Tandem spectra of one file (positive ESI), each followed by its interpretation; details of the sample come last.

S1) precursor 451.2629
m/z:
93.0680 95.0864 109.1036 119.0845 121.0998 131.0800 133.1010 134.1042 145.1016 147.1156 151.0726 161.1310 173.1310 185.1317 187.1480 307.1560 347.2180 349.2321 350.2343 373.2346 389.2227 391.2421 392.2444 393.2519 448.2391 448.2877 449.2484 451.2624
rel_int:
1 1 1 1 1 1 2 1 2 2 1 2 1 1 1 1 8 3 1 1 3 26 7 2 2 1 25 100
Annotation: Likely formula C23H40O7 ([M+Na]+, ion C23H40NaO7+). Estimated probability 0.78. Retention 308 s.
Annotated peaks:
  95.0864: C7H11+
  133.1010: C10H13+
  145.1016: C11H13+
  187.1480: C14H19+
  349.2321: C19H34NaO4+
  391.2421: C21H36NaO5+ (loss of C2H4O2)
  451.2624: C23H40NaO7+ precursor

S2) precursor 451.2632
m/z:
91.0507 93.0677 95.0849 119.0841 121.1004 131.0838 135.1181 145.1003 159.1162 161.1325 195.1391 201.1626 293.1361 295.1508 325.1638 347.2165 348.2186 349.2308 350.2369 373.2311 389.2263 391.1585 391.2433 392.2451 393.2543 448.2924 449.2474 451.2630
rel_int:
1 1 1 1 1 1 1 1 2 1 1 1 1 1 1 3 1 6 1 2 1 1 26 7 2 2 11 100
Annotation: Likely formula C23H40O7 ([M+Na]+, ion C23H40NaO7+). Estimated probability 0.77. Retention 309 s.
Annotated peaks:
  95.0849: C7H11+
  135.1181: C10H15+
  159.1162: C12H15+
  161.1325: C12H17+
  347.2165: C19H32NaO4+
  349.2308: C19H34NaO4+
  373.2311: C21H34NaO4+ (loss of C2H6O3)
  389.2263: C21H34NaO5+ (loss of C2H6O2)
  391.2433: C21H36NaO5+ (loss of C2H4O2)
  451.2630: C23H40NaO7+ precursor

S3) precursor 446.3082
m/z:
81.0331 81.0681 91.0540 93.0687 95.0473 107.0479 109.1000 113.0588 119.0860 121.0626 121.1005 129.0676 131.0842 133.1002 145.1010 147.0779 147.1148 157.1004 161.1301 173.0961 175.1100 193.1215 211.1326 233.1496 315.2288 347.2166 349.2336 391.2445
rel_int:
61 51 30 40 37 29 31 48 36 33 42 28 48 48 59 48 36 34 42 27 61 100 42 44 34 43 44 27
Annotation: Tentative composition C23H44NO7+. Estimated probability 0.70. Retention 316 s.
Annotated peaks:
  81.0331: C5H5O+
  81.0681: C6H9+
  91.0540: C7H7+
  93.0687: C7H9+
  95.0473: C6H7O+
  107.0479: C7H7O+
  109.1000: C8H13+
  113.0588: C6H9O2+
  119.0860: C9H11+
  121.1005: C9H13+
  131.0842: C10H11+
  133.1002: C10H13+
  145.1010: C11H13+
  147.1148: C11H15+
  157.1004: C12H13+
  173.0961: C12H13O+
  175.1100: C12H15O+
  193.1215: C12H17O2+
  211.1326: C12H19O3+
  315.2288: C21H31O2+
  349.2336: C21H33O4+ (loss of C2H11NO3)

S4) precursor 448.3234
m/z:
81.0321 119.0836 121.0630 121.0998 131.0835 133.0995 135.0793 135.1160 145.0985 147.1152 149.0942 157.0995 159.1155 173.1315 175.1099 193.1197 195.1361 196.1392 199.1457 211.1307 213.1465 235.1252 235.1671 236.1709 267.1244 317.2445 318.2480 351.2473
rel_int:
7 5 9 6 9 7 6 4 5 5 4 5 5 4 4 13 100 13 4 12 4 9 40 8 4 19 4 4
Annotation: Tentative composition C23H46NO7+. Another ion of the same compound would help confirm this. Estimated probability 0.62. Retention 321 s.
Annotated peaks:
  81.0321: C5H5O+
  119.0836: C9H11+
  121.0630: C8H9O+
  121.0998: C9H13+
  131.0835: C10H11+
  133.0995: C10H13+
  135.0793: C9H11O+
  147.1152: C11H15+
  149.0942: C10H13O+
  157.0995: C12H13+
  159.1155: C12H15+
  175.1099: C12H15O+
  193.1197: C12H17O2+
  195.1361: C12H19O2+
  199.1457: C15H19+
  211.1307: C12H19O3+
  235.1671: C15H23O2+
  317.2445: C21H33O2+

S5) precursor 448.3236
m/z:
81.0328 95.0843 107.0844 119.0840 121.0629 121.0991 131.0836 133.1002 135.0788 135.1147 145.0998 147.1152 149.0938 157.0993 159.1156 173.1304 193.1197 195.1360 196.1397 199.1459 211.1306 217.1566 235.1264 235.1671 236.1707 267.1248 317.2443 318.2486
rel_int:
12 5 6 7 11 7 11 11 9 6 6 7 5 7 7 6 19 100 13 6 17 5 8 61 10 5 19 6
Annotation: Tentative composition C23H46NO7+. Another ion of the same compound would help confirm this. Estimated probability 0.59. Retention 322 s.
Annotated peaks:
  81.0328: C5H5O+
  95.0843: C7H11+
  107.0844: C8H11+
  119.0840: C9H11+
  121.0629: C8H9O+
  121.0991: C9H13+
  131.0836: C10H11+
  133.1002: C10H13+
  135.0788: C9H11O+
  145.0998: C11H13+
  147.1152: C11H15+
  157.0993: C12H13+
  159.1156: C12H15+
  173.1304: C13H17+
  193.1197: C12H17O2+
  195.1360: C12H19O2+
  199.1459: C15H19+
  211.1306: C12H19O3+
  217.1566: C15H21O+
  235.1671: C15H23O2+
  317.2443: C21H33O2+

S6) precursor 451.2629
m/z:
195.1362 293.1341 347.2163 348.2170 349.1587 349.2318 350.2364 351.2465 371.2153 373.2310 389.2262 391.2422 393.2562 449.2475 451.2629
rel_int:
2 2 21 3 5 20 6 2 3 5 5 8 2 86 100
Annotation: Ranked ion formulas (unconfirmed): C24H39N2O4S+ (score 0.16, explains 93%). Retention 327 s.

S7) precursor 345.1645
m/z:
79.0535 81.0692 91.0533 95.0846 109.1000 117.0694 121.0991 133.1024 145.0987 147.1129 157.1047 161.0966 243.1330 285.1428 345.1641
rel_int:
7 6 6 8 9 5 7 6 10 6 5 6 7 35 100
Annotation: Precursor loses C2H4O2 to 285.1428. Ranked ion formulas (unconfirmed): C15H25N2O7+ (score 0.23, explains 94%). Retention 330 s.

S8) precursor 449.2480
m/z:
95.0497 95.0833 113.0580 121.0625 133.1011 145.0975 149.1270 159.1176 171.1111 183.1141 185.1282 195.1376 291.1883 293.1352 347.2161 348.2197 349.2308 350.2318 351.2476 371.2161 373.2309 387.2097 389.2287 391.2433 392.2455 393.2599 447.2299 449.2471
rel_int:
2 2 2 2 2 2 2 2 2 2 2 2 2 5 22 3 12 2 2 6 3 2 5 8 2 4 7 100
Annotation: Precursor loses C2H4O2 to 389.2287. Ranked ion formulas (unconfirmed): C20H37N2O9+ (score 0.25, explains 89%). Retention 330 s.

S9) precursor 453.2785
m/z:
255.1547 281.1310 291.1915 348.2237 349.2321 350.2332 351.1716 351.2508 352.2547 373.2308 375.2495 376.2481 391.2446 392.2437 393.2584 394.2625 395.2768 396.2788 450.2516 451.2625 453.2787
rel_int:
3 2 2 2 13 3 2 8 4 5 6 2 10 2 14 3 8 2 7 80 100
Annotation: Likely formula C23H42O7 ([M+Na]+, ion C23H42NaO7+). Retention 332 s.

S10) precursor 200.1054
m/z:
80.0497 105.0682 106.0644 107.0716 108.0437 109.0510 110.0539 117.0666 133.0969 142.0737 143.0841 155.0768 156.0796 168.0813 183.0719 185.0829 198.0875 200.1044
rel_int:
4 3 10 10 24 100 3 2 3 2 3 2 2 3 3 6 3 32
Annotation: [M+H]+ of C13H13NO; a weak lead is 3-(4-methylanilino)phenol, Cc1ccc(Nc2cccc(O)c2)cc1 or something close to it. Likely class: Benzene and substituted derivatives. Estimated probability 0.50. Retention 337 s.
Annotated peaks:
  106.0644: C7H8N+ (loss of C6H6O)
  108.0437: C6H6NO+ (loss of C7H8)
  200.1044: C13H14NO+ precursor

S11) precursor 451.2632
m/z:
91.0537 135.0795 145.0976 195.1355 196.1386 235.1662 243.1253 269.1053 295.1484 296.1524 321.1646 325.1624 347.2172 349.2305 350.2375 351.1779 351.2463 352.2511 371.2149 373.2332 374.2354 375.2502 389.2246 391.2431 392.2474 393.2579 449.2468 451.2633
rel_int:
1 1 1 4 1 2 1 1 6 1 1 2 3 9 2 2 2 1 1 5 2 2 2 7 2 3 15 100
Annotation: Tentative composition C23H40NaO7+. Estimated probability 0.51. Retention 341 s.
Annotated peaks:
  91.0537: C7H7+
  295.1484: C14H24NaO5+
  321.1646: C16H26NaO5+
  349.2305: C19H34NaO4+
  351.1779: C17H28NaO6+
  351.2463: C19H36NaO4+
  389.2246: C21H34NaO5+ (loss of C2H6O2)
  391.2431: C21H36NaO5+ (loss of C2H4O2)
  393.2579: C21H38NaO5+ (loss of C2H2O2)
  451.2633: C23H40NaO7+ precursor

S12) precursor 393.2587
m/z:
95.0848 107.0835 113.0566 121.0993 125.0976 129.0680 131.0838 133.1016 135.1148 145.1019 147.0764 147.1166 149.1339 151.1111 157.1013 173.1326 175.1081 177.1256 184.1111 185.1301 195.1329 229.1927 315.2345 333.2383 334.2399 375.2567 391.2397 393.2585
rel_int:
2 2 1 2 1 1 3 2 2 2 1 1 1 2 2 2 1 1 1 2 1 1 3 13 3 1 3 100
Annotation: Likely formula C21H38O5 ([M+Na]+, ion C21H38NaO5+). This scan alone may not settle the call. Estimated probability 0.88. Retention 342 s.
Candidates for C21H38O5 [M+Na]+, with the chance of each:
  [(2R,4R)-2-acetyloxy-1-hydroxyheptadec-16-en-4-yl] acetate, C=CCCCCCCCCCCCC(CC(CO)OC(C)=O)OC(C)=O: 0.07
  1,4r-diacetoxy-2r-hydroxy-n-heptadeca-16-ene, C=CCCCCCCCCCCCC(CC(O)COC(C)=O)OC(C)=O: 0.03
  not listed: 0.90
Annotated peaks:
  113.0566: C4H10NaO2+
  125.0976: C8H13O+
  133.1016: C10H13+
  145.1019: C11H13+
  147.0764: C8H12NaO+
  147.1166: C11H15+
  149.1339: C11H17+
  151.1111: C10H15O+
  157.1013: C12H13+
  173.1326: C13H17+
  175.1081: C10H16NaO+
  195.1329: C10H20NaO2+
  315.2345: C21H31O2+ (loss of H7NaO3)
  333.2383: C19H34NaO3+ (loss of C2H4O2)
  393.2585: C21H38NaO5+ precursor

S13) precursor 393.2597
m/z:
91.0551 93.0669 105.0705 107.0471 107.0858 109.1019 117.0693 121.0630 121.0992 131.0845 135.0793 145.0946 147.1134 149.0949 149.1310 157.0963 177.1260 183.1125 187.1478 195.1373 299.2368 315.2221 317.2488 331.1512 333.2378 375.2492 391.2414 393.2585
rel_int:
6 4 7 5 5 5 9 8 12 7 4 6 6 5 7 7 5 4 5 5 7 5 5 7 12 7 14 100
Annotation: Likely formula C21H38O5 ([M+Na]+, ion C21H38NaO5+). This scan alone may not settle the call. Estimated probability 0.87. Retention 343 s.
Candidates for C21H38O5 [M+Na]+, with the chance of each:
  [(2R,4R)-2-acetyloxy-1-hydroxyheptadec-16-en-4-yl] acetate, C=CCCCCCCCCCCCC(CC(CO)OC(C)=O)OC(C)=O: 0.07
  1,4r-diacetoxy-2r-hydroxy-n-heptadeca-16-ene, C=CCCCCCCCCCCCC(CC(O)COC(C)=O)OC(C)=O: 0.03
  not listed: 0.90
Annotated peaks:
  91.0551: C7H7+
  105.0705: C8H9+
  107.0858: C8H11+
  109.1019: C8H13+
  117.0693: C9H9+
  187.1478: C14H19+
  317.2488: C21H33O2+ (loss of H5NaO3)
  333.2378: C19H34NaO3+ (loss of C2H4O2)
  375.2492: C21H36NaO4+ (loss of H2O)
  393.2585: C21H38NaO5+ precursor

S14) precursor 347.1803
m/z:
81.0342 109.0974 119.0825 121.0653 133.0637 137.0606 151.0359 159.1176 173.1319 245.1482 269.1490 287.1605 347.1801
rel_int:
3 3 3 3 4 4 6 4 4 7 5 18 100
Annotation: Tentative composition C18H28NaO5+. Another ion of the same compound would help confirm this. Estimated probability 0.89. Retention 347 s.
Annotated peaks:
  81.0342: C5H5O+
  121.0653: C8H9O+
  137.0606: C8H9O2+
  151.0359: C6H8NaO3+
  159.1176: C12H15+
  173.1319: C13H17+
  245.1482: C14H22NaO2+
  269.1490: C16H22NaO2+ (loss of C2H6O3)
  287.1605: C16H24NaO3+ (loss of C2H4O2)
  347.1801: C18H28NaO5+ precursor

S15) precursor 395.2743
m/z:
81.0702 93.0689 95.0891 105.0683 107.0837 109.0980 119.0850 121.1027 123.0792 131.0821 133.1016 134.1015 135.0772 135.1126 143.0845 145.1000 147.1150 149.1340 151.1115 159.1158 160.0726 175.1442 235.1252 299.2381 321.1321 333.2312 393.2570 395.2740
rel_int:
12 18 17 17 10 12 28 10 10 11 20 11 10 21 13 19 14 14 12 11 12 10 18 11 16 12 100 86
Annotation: Fragments with one fitting formula: 149.1340 C11H17+, 121.1027 C9H13+. Retention 349 s.

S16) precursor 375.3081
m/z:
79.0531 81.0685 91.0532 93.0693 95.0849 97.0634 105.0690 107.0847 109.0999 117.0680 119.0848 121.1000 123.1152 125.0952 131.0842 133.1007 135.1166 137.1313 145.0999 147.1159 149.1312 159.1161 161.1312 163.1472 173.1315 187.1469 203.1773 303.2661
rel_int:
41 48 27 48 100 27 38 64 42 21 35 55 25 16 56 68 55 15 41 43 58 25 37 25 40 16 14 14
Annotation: Likely formula C21H42O5 ([M+H]+, ion C21H43O5+). This scan alone may not settle the call. Estimated probability 0.87. Retention 350 s.
Annotated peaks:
  79.0531: C6H7+
  81.0685: C6H9+
  91.0532: C7H7+
  93.0693: C7H9+
  95.0849: C7H11+
  97.0634: C6H9O+
  105.0690: C8H9+
  107.0847: C8H11+
  109.0999: C8H13+
  117.0680: C9H9+
  119.0848: C9H11+
  121.1000: C9H13+
  123.1152: C9H15+
  125.0952: C8H13O+
  131.0842: C10H11+
  133.1007: C10H13+
  135.1166: C10H15+
  137.1313: C10H17+
  145.0999: C11H13+
  147.1159: C11H15+
  149.1312: C11H17+
  159.1161: C12H15+
  161.1312: C12H17+
  163.1472: C12H19+
  173.1315: C13H17+
  187.1469: C14H19+
  203.1773: C15H23+
  303.2661: C21H35O+ (loss of H8O4)

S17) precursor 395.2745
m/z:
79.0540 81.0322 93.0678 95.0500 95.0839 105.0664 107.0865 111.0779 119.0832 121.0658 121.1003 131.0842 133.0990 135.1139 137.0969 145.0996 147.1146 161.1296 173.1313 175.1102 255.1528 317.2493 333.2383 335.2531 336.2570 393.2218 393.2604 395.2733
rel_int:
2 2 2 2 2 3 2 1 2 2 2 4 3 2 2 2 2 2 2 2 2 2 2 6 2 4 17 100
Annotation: Precursor loses C2H4O2 to 335.2531. Fragments with one fitting formula: 107.0865 C8H11+. Retention 351 s.

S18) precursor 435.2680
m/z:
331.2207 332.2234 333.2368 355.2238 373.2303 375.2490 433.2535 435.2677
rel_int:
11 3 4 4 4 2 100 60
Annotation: Tentative composition C23H40NaO6+. This scan alone may not settle the call. Retention 352 s.

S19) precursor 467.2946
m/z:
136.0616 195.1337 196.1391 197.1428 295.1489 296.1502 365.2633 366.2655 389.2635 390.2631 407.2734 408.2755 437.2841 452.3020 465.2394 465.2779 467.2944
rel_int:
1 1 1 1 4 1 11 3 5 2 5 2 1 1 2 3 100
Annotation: Likely formula C24H44O7 ([M+Na]+, ion C24H44NaO7+). Estimated probability 0.74. Retention 353 s.
Annotated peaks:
  195.1337: C10H20NaO2+
  295.1489: C14H24NaO5+
  365.2633: C20H38NaO4+
  407.2734: C22H40NaO5+ (loss of C2H4O2)
  437.2841: C23H42NaO6+ (loss of CH2O)
  467.2944: C24H44NaO7+ precursor

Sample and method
Source given for the study: food metagenome
Acquired on: maXis
Sample: material: food; extract: ethanol-water; method: C18 reverse phase, positive ESI, maXis Impact HD
Project: GFOP - Food - Plate1-26;28
